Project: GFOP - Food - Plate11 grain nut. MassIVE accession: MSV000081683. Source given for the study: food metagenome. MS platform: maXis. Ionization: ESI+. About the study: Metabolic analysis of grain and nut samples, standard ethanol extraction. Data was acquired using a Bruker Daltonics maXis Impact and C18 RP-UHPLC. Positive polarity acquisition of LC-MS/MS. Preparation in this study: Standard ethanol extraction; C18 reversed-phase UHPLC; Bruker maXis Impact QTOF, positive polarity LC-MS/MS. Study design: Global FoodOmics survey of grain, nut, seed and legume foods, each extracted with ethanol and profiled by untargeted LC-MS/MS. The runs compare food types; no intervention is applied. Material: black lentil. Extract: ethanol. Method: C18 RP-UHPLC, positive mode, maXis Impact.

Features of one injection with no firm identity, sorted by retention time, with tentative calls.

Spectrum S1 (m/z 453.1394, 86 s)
++++ (over 50%): [139.0384 [C7H7O3+]]
+++ (15 to 50%): [123.0438 [C7H7O2+]]
++ (4 to 15%): [140.0414, 147.0435 [C9H7O2+], 163.0385 [C9H7O3+], 165.0540 [C9H9O3+], 207.0643 [C11H11O4+], 273.0771, 291.0854 [C15H15O6+ (C6H10O5 lost)]]
Tentatively Catechin 7-O-glucopyranoside, OCC1OC(Oc2cc(O)c3c(c2)OC(c2ccc(O)c(O)c2)C(O)C3)C(O)C(O)C1O or a related isomer (C21H24O11, [M+H]+). Likely class: Flavonoids. (p = 0.53).
Chance of each structure for C21H24O11 [M+H]+: Catechin 7-O-glucopyranoside, OCC1OC(Oc2cc(O)c3c(c2)OC(c2ccc(O)c(O)c2)C(O)C3)C(O)C(O)C1O (48%); Catechin-5-O-glucoside, OCC1OC(Oc2cc(O)cc3c2CC(O)C(c2ccc(O)c(O)c2)O3)C(O)C(O)C1O (17%); Catechin 4'-O-glucopyranoside, OCC1OC(Oc2ccc(C3Oc4cc(O)cc(O)c4CC3O)cc2O)C(O)C(O)C1O (7%); Catechin 3'-glucoside, OCC1OC(Oc2cc(C3Oc4cc(O)cc(O)c4CC3O)ccc2O)C(O)C(O)C1O (5%); not listed (23%)

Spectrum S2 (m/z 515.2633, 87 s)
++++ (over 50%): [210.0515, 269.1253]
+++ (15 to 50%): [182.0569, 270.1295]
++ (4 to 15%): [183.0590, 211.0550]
Ion formula probably C28H36N4NaO4+. (p = 0.53)

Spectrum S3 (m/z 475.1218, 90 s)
++++ (over 50%): [475.1220 [C21H24NaO11+ precursor]]
+++ (15 to 50%): [139.0390 [C7H7O3+], 337.0886 [C14H18NaO8+ (C7H6O3 lost)]]
++ (4 to 15%): [85.0306, 140.0419, 161.0211 [C7H6NaO3+], 219.0163, 237.0318, 334.0798, 338.0973, 371.0638]
+ (up to 4%): [123.0432 [C7H7O2+], 201.0083, 245.0330, 255.0362, 353.0518 [C15H13O10+ (C6H11NaO lost)]]
Ion formula probably C21H24NaO11+. (p = 0.63).
Chance of each structure for C21H24O11 [M+Na]+: CC1OC(OC2Cc3c(O)cc(O)cc3OC2c2cc(O)c(O)c(O)c2)C(O)C(O)C1O (7%); Catechin 3'-glucoside, OCC1OC(Oc2cc(C3Oc4cc(O)cc(O)c4CC3O)ccc2O)C(O)C(O)C1O (7%); Catechin 3-O-glucose, OCC1OC(OC2Cc3c(O)cc(O)cc3OC2c2ccc(O)c(O)c2)C(O)C(O)C1O (4%); OCC1OC(C2(c3ccc(O)c(O)c3)Oc3cc(O)cc(O)c3CC2O)C(O)C(O)C1O (3%); not listed (79%)

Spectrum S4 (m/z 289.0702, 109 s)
++++ (over 50%): [123.0435 [C7H7O2+ (C8H6O4 lost)], 139.0384 [C7H7O3+ (C8H6O3 lost)]]
+++ (15 to 50%): [105.0333 [C7H5O+ (C8H8O5 lost)], 147.0437 [C9H7O2+ (C6H6O4 lost)], 161.0601 [C10H9O2+ (C5H4O4 lost)], 162.0909, 207.0672]
++ (4 to 15%): [135.0460, 140.0431, 165.0527, 231.1463]
C15H13O6+; most likely C15H12O6 as [M+H]+. No structure assigned. (p = 0.77).
Chance of each structure for C15H12O6 [M+H]+: 2-(3,4-dihydroxyphenyl)-2H-chromene-3,5,7-triol, OC1=Cc2c(O)cc(O)cc2OC1c1ccc(O)c(O)c1 (15%); 2-(2,6-dihydroxyphenyl)-5,7-dihydroxy-4H-chromen-3-one, O=C1Cc2c(O)cc(O)cc2OC1c1c(O)cccc1O (7%); Oc1ccc2c(c1)OC1c3c(O)cc(O)cc3OC2C1O (3%); not listed (75%)

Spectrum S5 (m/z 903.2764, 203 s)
++++ (over 50%): [287.0548 [C15H11O6+], 433.1131 [C21H21O10+]]
+++ (15 to 50%): [288.0583]
++ (4 to 15%): [129.0544 [C6H9O3+], 434.1169, 595.1653 [C27H31O15+]]
Tentatively CC1OC(OCC2OC(OC3C(Oc4c(-c5ccc(O)cc5)oc5cc(OC6OC(C)C(O)C(O)C6O)cc(O)c5c4=O)OC(CO)C(O)C3O)C(O)C(O)C2O)C(O)C(O)C1O or a related isomer (C39H50O24, [M+H]+). Likely class: Flavonoids. (p = 0.53).
Chance of each structure for C39H50O24 [M+H]+: CC1OC(Oc2c(-c3ccc(O)cc3)oc3cc(OC4OC(C)C(O)C(O)C4OC4OC(CO)C(O)C(O)C4OC4OC(CO)C(O)C(O)C4O)cc(O)c3c2=O)C(O)C(O)C1O (13%); CC1OC(OCC2OC(OC3C(Oc4c(-c5ccc(O)cc5)oc5cc(OC6OC(C)C(O)C(O)C6O)cc(O)c5c4=O)OC(CO)C(O)C3O)C(O)C(O)C2O)C(O)C(O)C1O (8%); CC1OC(OC2C(O)C(C)OC(Oc3cc(O)c4c(=O)c(OC5OC(COC6OC(CO)C(O)C(O)C6O)C(O)C(O)C5O)c(-c5ccc(O)cc5)oc4c3)C2O)C(O)C(O)C1O (7%); CC1OC(Oc2cc(O)c3c(=O)c(OC4OC(C)C(OC5OC(CO)C(O)C(O)C5O)C(O)C4O)c(-c4ccc(O)cc4)oc3c2)C(O)C(O)C1OC1OC(CO)C(O)C(O)C1O (4%); not listed (68%)

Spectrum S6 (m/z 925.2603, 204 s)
++++ (over 50%): [925.2576 [C39H50NaO24+ precursor]]
+++ (15 to 50%): [493.1533, 779.2018, 922.0084]
++ (4 to 15%): [287.0563 [C15H11O6+], 363.0599, 509.1191, 510.1176, 706.2006, 780.1931, 923.0032, 923.0508]
Tentatively CC1OC(OCC2OC(OC3C(Oc4c(-c5ccc(O)cc5)oc5cc(OC6OC(C)C(O)C(O)C6O)cc(O)c5c4=O)OC(CO)C(O)C3O)C(O)C(O)C2O)C(O)C(O)C1O or a related isomer (C39H50O24, [M+Na]+). Likely class: Flavonoids. (p = 0.52)

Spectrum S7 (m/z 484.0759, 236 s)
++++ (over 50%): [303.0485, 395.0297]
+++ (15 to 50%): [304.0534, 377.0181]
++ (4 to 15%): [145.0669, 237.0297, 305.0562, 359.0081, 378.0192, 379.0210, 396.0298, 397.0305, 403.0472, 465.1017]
Candidate ion formulas, none certain: C13H24N3NaO11PS+ 0.17. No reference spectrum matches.

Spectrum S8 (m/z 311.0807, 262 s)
++++ (over 50%): [156.0762 [C6H10N3O2+ from *Nc1cc(OC)nc(OC)n1]]
+++ (15 to 50%): [92.0499 [C6H6N+ from *c1ccc(N)cc1], 108.0447 [C6H6NO+], 156.0108 [C6H6NO2S+ from *S(=O)(=O)c1ccc(N)cc1], 311.0797 [C12H15N4O4S+ precursor]]
++ (4 to 15%): [141.0526, 154.0605 [C6H8N3O2+ from *Nc1cc(OC)nc(OC)n1], 155.0675, 157.0787, 173.0576, 218.0221 [C6H8N3O4S+ from *S(=O)(=O)Nc1cc(OC)nc(OC)n1], 230.0802, 245.1021 [C12H13N4O2+ (H2O2S lost)]]
[M+H]+ of C12H14N4O4S, probably Sulfadimethoxine, COc1cc(NS(=O)(=O)c2ccc(N)cc2)nc(OC)n1. Likely class: Benzene and substituted derivatives. (p = 0.79).
Chance of each structure for C12H14N4O4S [M+H]+: Sulfadimethoxine, COc1cc(NS(=O)(=O)c2ccc(N)cc2)nc(OC)n1 (79%); sulphamoprine, COc1cc(OC)nc(NS(=O)(=O)c2ccc(N)cc2)n1 (9%); Sulfadoxine, COc1ncnc(NS(=O)(=O)c2ccc(N)cc2)c1OC (5%); not listed (7%)
